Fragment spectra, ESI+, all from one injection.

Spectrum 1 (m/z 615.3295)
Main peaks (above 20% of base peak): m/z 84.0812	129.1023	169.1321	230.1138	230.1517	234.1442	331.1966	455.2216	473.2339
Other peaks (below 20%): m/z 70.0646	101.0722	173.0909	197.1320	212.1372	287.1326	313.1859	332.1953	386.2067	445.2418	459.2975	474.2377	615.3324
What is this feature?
Small ions: 129.1023 C6H13N2O+, 84.0812 C5H10N+, 70.0646 C4H8N+. Often a marker: 84.0812 (lysine or pipecolate immonium), 70.0646 (proline immonium); isomers are possible. Eluted at 3.0 min.

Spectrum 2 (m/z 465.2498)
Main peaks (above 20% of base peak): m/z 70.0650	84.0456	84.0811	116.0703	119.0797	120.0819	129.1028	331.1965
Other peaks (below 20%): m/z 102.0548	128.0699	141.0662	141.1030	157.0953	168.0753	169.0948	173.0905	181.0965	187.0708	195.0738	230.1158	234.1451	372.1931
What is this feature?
Small ions: 129.1028 C6H13N2O+, 116.0703 C5H10NO2+, 84.0811 C5H10N+. Often a marker: 84.0811 (lysine or pipecolate immonium); isomers are possible. Eluted at 3.0 min.

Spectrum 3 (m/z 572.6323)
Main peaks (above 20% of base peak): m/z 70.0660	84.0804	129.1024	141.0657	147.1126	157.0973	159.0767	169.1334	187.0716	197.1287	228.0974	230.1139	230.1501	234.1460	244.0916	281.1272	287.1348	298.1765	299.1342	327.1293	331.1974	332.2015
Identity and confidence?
Small ions: 169.1334 C9H17N2O+, 159.0767 C6H11N2O3+, 129.1024 C6H13N2O+. Eluted at 3.0 min.

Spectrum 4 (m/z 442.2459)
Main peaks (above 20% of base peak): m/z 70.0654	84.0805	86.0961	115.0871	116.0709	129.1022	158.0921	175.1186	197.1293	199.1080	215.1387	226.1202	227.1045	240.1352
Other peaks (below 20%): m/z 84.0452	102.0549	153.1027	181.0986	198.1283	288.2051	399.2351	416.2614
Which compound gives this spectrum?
Small ions: 129.1022 C6H13N2O+, 86.0961 C5H12N+, 70.0654 C4H8N+. Often a marker: 86.0961 (leucine or isoleucine immonium), 70.0654 (proline immonium); isomers are possible. Eluted at 3.1 min.

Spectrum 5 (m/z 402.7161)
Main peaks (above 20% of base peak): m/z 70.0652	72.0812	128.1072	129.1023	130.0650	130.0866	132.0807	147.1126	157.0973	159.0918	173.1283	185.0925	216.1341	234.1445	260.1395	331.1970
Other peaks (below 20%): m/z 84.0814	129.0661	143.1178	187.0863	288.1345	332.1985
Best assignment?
Small ions: 159.0918 C10H11N2+, 157.0973 C7H13N2O2+, 130.0650 C9H8N+. Often a marker: 159.0918 (tryptophan immonium), 130.0650 (indole methylene); isomers are possible. Eluted at 3.1 min.

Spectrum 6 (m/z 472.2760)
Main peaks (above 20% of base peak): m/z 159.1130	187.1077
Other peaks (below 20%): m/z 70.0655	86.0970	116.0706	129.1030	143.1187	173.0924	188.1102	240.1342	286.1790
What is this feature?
Fragment formulas: 240.1342 C11H18N3O3+, 187.1077 C8H15N2O3+, 173.0924 C7H13N2O3+, 159.1130 C7H15N2O2+, 129.1030 C6H13N2O+, 70.0655 C4H8N+. Ion formula probably C21H38N5O7+. Estimated probability 0.53. Eluted at 3.2 min.

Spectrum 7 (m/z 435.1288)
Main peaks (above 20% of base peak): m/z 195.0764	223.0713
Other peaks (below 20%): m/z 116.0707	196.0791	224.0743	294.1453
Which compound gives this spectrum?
The ion is C21H23O10+. A better scan would help confirm this. Much of the strong signal is not assigned to this ion. Eluted at 3.2 min.

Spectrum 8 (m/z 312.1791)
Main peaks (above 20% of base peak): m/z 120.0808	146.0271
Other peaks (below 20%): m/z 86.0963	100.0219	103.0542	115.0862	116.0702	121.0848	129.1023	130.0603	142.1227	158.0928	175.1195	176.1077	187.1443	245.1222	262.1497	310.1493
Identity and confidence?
Small ions: 120.0808 C8H10N+, 103.0542 C8H7+, 86.0963 C5H12N+. Often a marker: 120.0808 (phenylalanine immonium); isomers are possible. Eluted at 3.2 min.

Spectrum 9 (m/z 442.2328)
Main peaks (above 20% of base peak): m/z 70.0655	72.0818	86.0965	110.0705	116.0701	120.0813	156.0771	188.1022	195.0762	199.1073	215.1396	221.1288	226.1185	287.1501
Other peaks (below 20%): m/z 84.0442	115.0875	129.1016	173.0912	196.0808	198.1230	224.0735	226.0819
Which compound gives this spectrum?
Small ions: 156.0771 C6H10N3O2+, 120.0813 C8H10N+, 70.0655 C4H8N+. Often a marker: 120.0813 (phenylalanine immonium), 70.0655 (proline immonium); isomers are possible. Eluted at 3.2 min.

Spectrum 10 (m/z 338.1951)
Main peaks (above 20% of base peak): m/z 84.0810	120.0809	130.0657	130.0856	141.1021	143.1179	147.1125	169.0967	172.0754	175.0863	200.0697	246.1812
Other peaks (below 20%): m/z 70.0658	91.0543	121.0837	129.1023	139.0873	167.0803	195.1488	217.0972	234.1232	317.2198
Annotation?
Small ions: 147.1125 C6H15N2O2+, 141.1021 C7H13N2O+, 120.0809 C8H10N+. Often a marker: 120.0809 (phenylalanine immonium); isomers are possible. Eluted at 3.2 min.

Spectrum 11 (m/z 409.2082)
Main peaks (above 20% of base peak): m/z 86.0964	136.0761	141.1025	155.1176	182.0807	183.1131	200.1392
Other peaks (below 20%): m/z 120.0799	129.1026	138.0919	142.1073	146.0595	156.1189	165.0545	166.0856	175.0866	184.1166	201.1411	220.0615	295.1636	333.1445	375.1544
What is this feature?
Peaks explained: 200.1392 C9H18N3O2+, 155.1176 C8H15N2O+. Tentatively Asn-Leu-Tyr, CC(C)CC(NC(=O)C(N)CC(N)=O)C(=O)NC(Cc1ccc(O)cc1)C(=O)O or a related isomer (C19H28N4O6, [M+H]+). Class: Polypeptides. Estimated probability 0.52. Eluted at 3.2 min.
Structure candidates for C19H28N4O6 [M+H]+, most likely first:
Asn-Leu-Tyr, CC(C)CC(NC(=O)C(N)CC(N)=O)C(=O)NC(Cc1ccc(O)cc1)C(=O)O: 0.42
Asn-Ile-Tyr, CCC(C)C(NC(=O)C(N)CC(N)=O)C(=O)NC(Cc1ccc(O)cc1)C(=O)O: 0.10
not listed: 0.48

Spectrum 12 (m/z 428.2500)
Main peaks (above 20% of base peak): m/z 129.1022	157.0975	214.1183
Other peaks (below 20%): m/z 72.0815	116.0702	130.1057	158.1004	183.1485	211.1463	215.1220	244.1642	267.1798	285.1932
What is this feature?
Main product ions: 214.1183 C9H16N3O3+, 157.0975 C7H13N2O2+, 129.1022 C6H13N2O+. Tentatively CC(C)C(NC(=O)CN)C(=O)NCC(=O)NC(C(=O)N1CCCC1C(=O)O)C(C)C or a related isomer (C19H33N5O6, [M+H]+). Class: Polypeptides. Estimated probability 0.60. Eluted at 3.2 min.
Structure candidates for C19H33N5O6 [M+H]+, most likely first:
CC(C)C(NC(=O)CN)C(=O)NCC(=O)NC(C(=O)N1CCCC1C(=O)O)C(C)C: 0.60
not listed: 0.40

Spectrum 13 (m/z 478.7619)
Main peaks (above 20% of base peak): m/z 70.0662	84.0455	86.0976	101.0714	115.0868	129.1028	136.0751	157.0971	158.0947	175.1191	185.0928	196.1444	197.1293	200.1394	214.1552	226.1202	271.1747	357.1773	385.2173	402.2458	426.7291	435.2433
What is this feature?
Small ions: 157.0971 C7H13N2O2+, 115.0868 C5H11N2O+, 101.0714 C4H9N2O+. Eluted at 3.3 min.

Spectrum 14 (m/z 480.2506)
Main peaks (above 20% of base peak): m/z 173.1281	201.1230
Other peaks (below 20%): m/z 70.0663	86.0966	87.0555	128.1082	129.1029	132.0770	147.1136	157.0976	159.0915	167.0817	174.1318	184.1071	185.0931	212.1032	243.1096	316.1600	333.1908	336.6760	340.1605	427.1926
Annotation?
Small ions: 159.0915 C10H11N2+, 157.0976 C7H13N2O2+, 86.0966 C5H12N+. Often a marker: 86.0966 (leucine or isoleucine immonium); isomers are possible. Eluted at 3.3 min.

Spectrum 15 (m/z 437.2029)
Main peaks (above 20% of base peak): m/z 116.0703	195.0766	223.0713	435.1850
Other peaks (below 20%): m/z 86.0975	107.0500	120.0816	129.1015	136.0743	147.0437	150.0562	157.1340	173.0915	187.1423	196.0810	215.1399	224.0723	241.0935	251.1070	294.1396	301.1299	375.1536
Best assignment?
Ion formula probably C20H29N4O7+. A better scan would help confirm this. Estimated probability 0.66. Eluted at 3.3 min.

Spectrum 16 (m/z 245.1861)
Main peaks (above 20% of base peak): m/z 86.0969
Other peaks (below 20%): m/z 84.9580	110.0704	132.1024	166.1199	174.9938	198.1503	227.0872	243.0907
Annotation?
Tentatively H-Leu-Ile-OH, CCC(C)C(NC(=O)C(N)CC(C)C)C(=O)O or a related isomer (C12H24N2O3, [M+H]+). Class: Carboxylic acids and derivatives. A better scan would help confirm this. Estimated probability 0.54. Eluted at 3.3 min.

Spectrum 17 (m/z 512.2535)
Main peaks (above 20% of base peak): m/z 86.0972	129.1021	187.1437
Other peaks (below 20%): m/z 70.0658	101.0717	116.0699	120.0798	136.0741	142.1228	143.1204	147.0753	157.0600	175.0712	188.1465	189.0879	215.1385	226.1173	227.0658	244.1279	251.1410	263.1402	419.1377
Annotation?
Small ions: 142.1228 C8H16NO+, 129.1021 C6H13N2O+. Eluted at 3.3 min.

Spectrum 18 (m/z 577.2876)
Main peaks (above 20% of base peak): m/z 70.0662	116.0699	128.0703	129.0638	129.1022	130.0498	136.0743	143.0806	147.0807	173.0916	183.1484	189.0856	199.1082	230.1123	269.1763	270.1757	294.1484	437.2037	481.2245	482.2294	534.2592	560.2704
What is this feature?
Small ions: 173.0916 C7H13N2O3+, 129.1022 C6H13N2O+, 128.0703 C6H10NO2+. Eluted at 3.3 min.

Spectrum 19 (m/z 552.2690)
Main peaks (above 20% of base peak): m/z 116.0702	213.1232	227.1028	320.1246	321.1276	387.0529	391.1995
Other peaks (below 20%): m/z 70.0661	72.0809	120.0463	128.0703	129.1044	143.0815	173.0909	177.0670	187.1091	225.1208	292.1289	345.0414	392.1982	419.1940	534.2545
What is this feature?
Small ions: 128.0703 C6H10NO2+, 116.0702 C5H10NO2+, 72.0809 C4H10N+. Eluted at 3.4 min.

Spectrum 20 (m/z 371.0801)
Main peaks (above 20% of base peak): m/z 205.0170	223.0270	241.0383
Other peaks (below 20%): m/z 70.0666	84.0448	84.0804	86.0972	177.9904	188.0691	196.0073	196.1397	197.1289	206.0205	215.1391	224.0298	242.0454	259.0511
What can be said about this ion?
Reads as metal adduct ion. Estimated probability 0.79. Eluted at 3.4 min.

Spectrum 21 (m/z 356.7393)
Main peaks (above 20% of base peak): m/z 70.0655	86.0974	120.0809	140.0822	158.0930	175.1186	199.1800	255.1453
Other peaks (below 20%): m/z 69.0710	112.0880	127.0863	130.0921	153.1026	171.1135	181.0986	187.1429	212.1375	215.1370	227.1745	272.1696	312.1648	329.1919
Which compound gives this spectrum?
Small ions: 140.0822 C6H10N3O+, 120.0809 C8H10N+, 70.0655 C4H8N+. Often a marker: 120.0809 (phenylalanine immonium), 70.0655 (proline immonium); isomers are possible. Eluted at 3.4 min.

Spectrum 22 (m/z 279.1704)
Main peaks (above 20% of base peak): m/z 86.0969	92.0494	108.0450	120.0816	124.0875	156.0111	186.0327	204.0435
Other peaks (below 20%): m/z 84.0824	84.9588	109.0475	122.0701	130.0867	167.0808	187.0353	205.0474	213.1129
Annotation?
Main product ions: 167.0808 C8H11N2O2+, 130.0867 C6H12NO2+, 120.0816 C8H10N+, 108.0450 C6H6NO+, 92.0494 C6H6N+, 86.0969 C5H12N+. Tentatively H-Leu-Phe-OH, CC(C)CC(N)C(=O)NC(Cc1ccccc1)C(=O)O or a related isomer (C15H22N2O3, [M+H]+). Class: Carboxylic acids and derivatives. Estimated probability 0.56. Eluted at 3.4 min.
Structure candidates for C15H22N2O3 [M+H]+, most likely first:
H-Leu-Phe-OH, CC(C)CC(N)C(=O)NC(Cc1ccccc1)C(=O)O: 0.43
H-Ile-Phe, CCC(C)C(N)C(=O)NC(Cc1ccccc1)C(=O)O: 0.08
not listed: 0.49

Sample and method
Species: Acinonyx jubatus
Acquired on: maXis
Study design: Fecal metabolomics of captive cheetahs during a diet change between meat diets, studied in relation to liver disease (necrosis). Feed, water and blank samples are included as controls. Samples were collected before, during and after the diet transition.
Method: C18 positive ESI maXis
Treatment: original diet (Special Beef)
Material: feces
Health: unhealthy
Project: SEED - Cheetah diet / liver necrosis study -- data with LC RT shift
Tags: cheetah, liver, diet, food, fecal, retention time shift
